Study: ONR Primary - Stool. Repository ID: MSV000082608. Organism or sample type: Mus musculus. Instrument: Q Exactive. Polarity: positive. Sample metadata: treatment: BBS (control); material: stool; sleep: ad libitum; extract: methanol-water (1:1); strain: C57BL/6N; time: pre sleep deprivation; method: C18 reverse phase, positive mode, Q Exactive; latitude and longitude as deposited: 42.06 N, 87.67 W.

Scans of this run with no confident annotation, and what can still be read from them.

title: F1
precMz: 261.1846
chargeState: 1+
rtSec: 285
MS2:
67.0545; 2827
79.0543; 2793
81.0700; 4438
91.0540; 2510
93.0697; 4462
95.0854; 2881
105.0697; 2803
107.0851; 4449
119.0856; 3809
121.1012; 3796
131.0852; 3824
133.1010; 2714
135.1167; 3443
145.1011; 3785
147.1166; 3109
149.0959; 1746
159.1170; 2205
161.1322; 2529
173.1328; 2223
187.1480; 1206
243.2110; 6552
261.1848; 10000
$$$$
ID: Assigned ions: 131.0852 C10H11+, 107.0851 C8H11+, 93.0697 C7H9+, 81.0700 C6H9+. Ion formula C17H25O2+; adduct and structure open. Confidence 1.00.

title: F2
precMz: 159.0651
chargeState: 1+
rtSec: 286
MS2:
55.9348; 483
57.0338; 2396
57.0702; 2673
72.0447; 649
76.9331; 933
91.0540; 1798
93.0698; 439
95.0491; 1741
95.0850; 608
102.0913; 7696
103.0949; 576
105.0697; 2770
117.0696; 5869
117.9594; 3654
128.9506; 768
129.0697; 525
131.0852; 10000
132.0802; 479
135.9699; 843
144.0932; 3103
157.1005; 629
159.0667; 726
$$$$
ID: Likely inorganic or metal-containing ion. This scan alone may not settle the call. Confidence 0.78.

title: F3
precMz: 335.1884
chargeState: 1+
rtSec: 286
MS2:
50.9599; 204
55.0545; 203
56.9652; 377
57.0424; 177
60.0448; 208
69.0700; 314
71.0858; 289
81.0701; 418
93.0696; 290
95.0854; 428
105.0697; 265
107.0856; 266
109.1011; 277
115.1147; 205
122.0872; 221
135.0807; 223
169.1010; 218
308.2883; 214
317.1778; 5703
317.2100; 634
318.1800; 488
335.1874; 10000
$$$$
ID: Tentative composition C19H28ClN2O+. This scan alone may not settle the call. Confidence 0.82.

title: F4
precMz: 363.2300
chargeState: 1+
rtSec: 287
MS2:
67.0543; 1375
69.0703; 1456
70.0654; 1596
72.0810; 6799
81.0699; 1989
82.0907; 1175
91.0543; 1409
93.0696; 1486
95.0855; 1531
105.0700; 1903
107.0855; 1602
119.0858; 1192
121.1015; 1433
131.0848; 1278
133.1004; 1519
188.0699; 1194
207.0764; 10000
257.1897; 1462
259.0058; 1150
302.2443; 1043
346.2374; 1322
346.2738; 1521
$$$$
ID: Fragments with one fitting formula: 107.0855 C8H11+, 105.0700 C8H9+, 81.0699 C6H9+, 72.0810 C4H10N+, 70.0654 C4H8N+. Commonly read as 70.0654 (proline immonium), though other structures fit.

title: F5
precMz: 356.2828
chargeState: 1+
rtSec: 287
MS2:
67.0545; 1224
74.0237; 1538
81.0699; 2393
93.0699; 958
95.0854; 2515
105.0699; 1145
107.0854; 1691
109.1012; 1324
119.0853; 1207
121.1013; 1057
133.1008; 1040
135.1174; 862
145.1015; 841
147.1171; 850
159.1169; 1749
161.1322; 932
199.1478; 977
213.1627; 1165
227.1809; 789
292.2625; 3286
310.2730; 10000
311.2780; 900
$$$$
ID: Fragments with one fitting formula: 109.1012 C8H13+, 107.0854 C8H11+, 95.0854 C7H11+, 81.0699 C6H9+, 74.0237 C2H4NO2+.

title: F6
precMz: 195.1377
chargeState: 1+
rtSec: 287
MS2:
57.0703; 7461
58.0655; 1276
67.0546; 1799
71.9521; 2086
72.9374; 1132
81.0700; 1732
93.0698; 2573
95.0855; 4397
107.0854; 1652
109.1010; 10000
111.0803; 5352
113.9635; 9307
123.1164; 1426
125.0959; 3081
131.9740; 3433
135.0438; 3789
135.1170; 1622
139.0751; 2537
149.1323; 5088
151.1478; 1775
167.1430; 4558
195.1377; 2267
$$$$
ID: Main product ions: 149.1323 C11H17+, 111.0803 C7H11O+, 109.1010 C8H13+, 57.0703 C4H9+. Ion C12H19O2+, likely [M+H]+ of C12H18O2; structure open. Confidence 0.73.

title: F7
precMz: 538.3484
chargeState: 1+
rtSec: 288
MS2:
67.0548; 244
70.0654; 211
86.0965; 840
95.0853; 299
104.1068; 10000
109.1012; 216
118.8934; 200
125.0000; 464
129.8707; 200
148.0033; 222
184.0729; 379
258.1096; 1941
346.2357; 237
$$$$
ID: Main product ions: 258.1096 C8H21NO6P+, 104.1068 C5H14NO+. Tentatively the lipid LPC 18:1;O (C26H52NO8P, [M+H]+). Confidence 0.62.

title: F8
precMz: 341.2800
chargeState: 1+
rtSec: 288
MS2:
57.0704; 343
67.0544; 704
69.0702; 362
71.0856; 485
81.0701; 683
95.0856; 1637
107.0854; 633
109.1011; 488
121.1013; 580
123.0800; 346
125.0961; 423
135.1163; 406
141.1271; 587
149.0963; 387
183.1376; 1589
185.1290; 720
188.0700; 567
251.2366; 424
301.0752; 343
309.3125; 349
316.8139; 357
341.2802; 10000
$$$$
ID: Tentative composition C19H37N2O3+. This scan alone may not settle the call. Confidence 0.85.

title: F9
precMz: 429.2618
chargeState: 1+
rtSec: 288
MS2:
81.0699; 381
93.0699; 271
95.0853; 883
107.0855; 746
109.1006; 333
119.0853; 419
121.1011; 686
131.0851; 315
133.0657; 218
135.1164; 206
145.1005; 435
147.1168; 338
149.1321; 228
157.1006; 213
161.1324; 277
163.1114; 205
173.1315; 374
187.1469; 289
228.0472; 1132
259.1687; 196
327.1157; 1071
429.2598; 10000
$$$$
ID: Tentative composition C24H38NaO5+. Confidence 0.62.

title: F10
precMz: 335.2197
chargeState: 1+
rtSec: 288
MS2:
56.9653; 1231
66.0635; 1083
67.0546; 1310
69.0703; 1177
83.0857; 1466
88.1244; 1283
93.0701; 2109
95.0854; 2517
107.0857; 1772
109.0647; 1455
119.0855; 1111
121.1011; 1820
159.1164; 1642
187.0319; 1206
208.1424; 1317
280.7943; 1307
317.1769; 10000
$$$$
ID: Fragments with one fitting formula: 159.1164 C12H15+, 121.1011 C9H13+, 107.0857 C8H11+, 95.0854 C7H11+, 93.0701 C7H9+.

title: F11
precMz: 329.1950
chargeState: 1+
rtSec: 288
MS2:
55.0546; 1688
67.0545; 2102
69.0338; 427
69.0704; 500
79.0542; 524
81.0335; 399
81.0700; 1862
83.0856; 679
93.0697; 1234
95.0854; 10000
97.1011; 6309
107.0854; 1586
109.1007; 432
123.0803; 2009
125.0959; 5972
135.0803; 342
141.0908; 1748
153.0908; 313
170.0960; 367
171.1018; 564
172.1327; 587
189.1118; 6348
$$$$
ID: Ion C17H29O6+, likely [M+H]+ of C17H28O6; structure open. Confidence 0.80.

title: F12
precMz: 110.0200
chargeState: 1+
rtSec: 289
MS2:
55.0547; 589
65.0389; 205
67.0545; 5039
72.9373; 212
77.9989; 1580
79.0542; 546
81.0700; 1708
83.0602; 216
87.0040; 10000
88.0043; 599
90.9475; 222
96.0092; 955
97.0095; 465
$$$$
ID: No confident match or formula.

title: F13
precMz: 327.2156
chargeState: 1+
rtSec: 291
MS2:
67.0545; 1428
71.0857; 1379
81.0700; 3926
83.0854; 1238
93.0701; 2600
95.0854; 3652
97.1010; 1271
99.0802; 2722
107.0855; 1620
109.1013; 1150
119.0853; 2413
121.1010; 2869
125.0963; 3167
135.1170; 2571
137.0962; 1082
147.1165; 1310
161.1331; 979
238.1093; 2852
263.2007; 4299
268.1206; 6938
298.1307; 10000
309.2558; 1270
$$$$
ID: Tentative composition C18H31O5+. This scan alone may not settle the call. Confidence 0.85.

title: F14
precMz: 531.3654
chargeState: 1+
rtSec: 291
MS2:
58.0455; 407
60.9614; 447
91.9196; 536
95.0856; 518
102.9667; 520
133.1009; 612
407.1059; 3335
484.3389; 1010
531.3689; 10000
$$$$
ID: Fragments with one fitting formula: 133.1009 C10H13+, 95.0856 C7H11+.

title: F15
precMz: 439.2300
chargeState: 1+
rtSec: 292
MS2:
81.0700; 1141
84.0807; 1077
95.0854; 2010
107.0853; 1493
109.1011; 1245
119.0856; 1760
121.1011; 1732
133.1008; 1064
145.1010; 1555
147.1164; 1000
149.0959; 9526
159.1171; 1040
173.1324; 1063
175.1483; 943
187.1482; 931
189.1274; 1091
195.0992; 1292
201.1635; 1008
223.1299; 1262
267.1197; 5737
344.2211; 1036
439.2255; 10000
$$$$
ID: Fragments with one fitting formula: 149.0959 C10H13O+, 145.1010 C11H13+, 121.1011 C9H13+, 119.0856 C9H11+, 95.0854 C7H11+.

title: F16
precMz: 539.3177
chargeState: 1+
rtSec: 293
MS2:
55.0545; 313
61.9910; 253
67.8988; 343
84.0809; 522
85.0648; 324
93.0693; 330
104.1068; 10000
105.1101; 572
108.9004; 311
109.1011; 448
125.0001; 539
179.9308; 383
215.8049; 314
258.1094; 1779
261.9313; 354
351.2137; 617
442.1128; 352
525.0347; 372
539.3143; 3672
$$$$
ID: Fragments with one fitting formula: 104.1068 C5H14NO+, 84.0809 C5H10N+. Commonly read as 104.1068 (choline), though other structures fit.

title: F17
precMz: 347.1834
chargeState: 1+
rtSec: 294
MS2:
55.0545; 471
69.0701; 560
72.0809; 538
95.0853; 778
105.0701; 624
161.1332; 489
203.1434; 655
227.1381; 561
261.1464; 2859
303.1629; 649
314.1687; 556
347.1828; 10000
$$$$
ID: Tentative composition C18H28NaO5+. This scan alone may not settle the call. Confidence 0.72.

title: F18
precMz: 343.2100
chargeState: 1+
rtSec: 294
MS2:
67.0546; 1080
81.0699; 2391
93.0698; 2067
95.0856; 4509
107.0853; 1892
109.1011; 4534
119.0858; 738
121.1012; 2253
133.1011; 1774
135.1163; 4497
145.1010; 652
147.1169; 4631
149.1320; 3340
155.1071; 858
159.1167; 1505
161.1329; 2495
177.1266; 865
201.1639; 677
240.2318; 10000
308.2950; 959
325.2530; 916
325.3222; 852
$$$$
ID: Ion C18H31O6+, likely [M+H]+ of C18H30O6; structure open. This scan alone may not settle the call. Confidence 0.73.

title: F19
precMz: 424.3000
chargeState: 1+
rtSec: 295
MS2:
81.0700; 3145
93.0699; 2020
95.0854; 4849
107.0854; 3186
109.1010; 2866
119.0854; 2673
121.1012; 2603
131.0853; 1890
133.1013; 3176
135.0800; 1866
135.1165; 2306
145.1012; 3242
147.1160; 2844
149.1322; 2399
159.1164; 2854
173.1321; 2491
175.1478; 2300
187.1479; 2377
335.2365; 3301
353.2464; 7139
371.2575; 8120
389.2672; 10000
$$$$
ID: Fragments with one fitting formula: 145.1012 C11H13+, 133.1013 C10H13+, 107.0854 C8H11+, 95.0854 C7H11+, 81.0700 C6H9+.

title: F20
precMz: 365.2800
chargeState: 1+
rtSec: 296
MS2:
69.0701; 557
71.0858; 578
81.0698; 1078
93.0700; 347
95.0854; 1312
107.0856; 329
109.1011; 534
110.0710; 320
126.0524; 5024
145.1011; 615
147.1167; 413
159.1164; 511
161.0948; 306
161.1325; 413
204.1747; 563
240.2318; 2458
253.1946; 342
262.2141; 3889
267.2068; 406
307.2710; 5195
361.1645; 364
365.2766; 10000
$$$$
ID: Fragments with one fitting formula: 145.1011 C11H13+, 95.0854 C7H11+, 81.0698 C6H9+, 71.0858 C5H11+, 69.0701 C5H9+.

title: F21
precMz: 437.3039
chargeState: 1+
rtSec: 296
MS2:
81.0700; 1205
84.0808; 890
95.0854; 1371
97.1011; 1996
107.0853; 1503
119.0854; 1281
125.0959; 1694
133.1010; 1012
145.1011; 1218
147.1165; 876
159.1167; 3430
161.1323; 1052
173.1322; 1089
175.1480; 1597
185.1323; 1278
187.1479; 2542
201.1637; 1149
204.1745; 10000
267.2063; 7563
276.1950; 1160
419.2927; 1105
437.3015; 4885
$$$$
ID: Tentative composition C29H41O3+. This ion alone may not settle the call. Confidence 0.60.

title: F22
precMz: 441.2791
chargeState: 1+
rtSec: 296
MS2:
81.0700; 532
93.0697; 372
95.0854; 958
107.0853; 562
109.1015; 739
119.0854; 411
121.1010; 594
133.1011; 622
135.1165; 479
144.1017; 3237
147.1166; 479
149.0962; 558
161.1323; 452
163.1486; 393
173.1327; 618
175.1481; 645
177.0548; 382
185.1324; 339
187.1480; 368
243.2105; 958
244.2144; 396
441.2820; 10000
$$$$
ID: Tentative composition C20H43NO7P+. What was isolated is the M+1 isotope of that ion. Confidence 0.60.
